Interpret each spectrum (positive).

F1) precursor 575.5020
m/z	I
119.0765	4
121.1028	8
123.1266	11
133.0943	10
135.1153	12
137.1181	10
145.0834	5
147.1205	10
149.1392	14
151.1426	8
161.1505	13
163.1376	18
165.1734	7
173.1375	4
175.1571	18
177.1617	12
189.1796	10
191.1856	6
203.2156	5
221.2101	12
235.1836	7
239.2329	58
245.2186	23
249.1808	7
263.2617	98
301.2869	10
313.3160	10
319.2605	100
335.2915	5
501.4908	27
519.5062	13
Best ion formula, uncertain: C37H67O4+. A better scan would help confirm this. Retention 15.0 min.

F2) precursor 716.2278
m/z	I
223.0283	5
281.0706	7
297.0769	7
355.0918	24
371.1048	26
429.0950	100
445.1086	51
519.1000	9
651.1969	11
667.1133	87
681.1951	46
Reads as siloxane background ion. A better scan would help confirm this. Retention 15.0 min.

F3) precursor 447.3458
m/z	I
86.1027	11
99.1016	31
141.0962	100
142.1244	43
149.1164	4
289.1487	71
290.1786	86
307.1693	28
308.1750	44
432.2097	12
Best ion formula, uncertain: C28H47O4+. A better scan would help confirm this. Much of the strong signal is not assigned to this ion. Retention 15.1 min.

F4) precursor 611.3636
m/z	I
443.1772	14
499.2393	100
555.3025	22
Best ion formula, uncertain: C40H52O3P+. Likely class: Benzene and substituted derivatives. Retention 15.7 min.
Chance of each structure for C40H51O3P [M+H]+: 0.10 CC(C)(C)c1ccc(OP(Oc2ccc(-c3ccccc3)cc2)Oc2ccc(C(C)(C)C)cc2C(C)(C)C)c(C(C)(C)C)c1 (in silico) | 0.90 none of these
Assigned peaks: m/z 443.1772 C28H28O3P+ | m/z 499.2393 C32H36O3P+ | m/z 555.3025 C36H44O3P+ loss of C4H8

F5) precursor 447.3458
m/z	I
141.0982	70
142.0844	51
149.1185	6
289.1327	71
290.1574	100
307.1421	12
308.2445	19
Best ion formula, uncertain: C28H47O4+. A better scan would help confirm this. Much of the strong signal is not assigned to this ion. Retention 15.7 min.

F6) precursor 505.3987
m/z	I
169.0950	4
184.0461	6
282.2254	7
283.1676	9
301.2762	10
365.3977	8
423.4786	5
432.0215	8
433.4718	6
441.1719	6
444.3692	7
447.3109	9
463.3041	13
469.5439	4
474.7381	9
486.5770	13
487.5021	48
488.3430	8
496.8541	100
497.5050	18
Reads as siloxane background ion. A better scan would help confirm this. Retention 15.8 min.

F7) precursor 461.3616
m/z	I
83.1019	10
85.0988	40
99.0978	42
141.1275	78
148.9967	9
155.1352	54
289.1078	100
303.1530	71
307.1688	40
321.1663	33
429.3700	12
The ion is C29H49O4+. A better scan would help confirm this. Much of the strong signal is not assigned to this ion. Retention 16.1 min.

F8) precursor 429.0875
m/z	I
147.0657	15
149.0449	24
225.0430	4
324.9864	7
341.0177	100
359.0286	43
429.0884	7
Reads as siloxane background ion. Retention 16.2 min.

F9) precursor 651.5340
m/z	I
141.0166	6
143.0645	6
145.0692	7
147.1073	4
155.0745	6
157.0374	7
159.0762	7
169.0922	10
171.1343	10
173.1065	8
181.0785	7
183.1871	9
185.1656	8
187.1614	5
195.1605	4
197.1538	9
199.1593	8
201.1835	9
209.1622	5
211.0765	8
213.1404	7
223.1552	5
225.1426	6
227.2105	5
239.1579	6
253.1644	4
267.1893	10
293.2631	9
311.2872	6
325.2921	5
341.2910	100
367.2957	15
The ion is C43H71O4+. A better scan would help confirm this. Much of the strong signal is not assigned to this ion. Retention 16.5 min.

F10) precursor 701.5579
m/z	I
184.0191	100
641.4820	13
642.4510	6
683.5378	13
Best ion formula, uncertain: C39H78N2O6P+. Retention 16.6 min.

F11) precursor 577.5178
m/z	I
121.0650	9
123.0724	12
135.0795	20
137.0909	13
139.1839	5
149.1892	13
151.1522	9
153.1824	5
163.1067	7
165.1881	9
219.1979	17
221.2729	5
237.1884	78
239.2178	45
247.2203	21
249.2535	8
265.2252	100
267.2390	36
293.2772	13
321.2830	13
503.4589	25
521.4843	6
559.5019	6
The ion is C37H69O4+. A better scan would help confirm this. Retention 16.7 min.

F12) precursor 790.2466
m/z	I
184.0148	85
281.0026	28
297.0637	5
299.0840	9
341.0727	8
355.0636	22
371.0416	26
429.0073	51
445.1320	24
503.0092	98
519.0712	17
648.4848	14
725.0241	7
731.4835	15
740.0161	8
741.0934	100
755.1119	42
Reads as siloxane background ion. A better scan would help confirm this. Retention 17.0 min.

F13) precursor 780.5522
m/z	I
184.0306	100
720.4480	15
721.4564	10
Probably PC 36:5, C44H78NO8P, as [M+H]+. Retention 17.0 min.

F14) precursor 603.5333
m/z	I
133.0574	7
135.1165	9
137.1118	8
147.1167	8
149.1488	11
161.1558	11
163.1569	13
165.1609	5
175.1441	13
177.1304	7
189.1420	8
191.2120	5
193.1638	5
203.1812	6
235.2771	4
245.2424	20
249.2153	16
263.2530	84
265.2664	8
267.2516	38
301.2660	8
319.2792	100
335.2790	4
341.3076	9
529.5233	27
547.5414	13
Best ion formula, uncertain: C39H71O4+. A better scan would help confirm this. Retention 17.0 min.

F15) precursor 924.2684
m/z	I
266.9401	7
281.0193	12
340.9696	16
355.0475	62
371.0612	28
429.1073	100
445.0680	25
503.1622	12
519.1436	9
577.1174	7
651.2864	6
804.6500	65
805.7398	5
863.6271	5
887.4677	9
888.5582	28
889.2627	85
Reads as siloxane background ion. A better scan would help confirm this. Retention 17.4 min.

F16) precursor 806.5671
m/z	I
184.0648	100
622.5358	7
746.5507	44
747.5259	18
Best ion formula, uncertain: C46H81NO8P+. Retention 17.5 min.
Assigned peaks: m/z 622.5358 C45H68N+

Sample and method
Species: Homo sapiens
Run details: extract: modified Folch chloroform/methanol; method: LC-MS positive mode, Orbitrap Velos, CSH column; material: plasma
Data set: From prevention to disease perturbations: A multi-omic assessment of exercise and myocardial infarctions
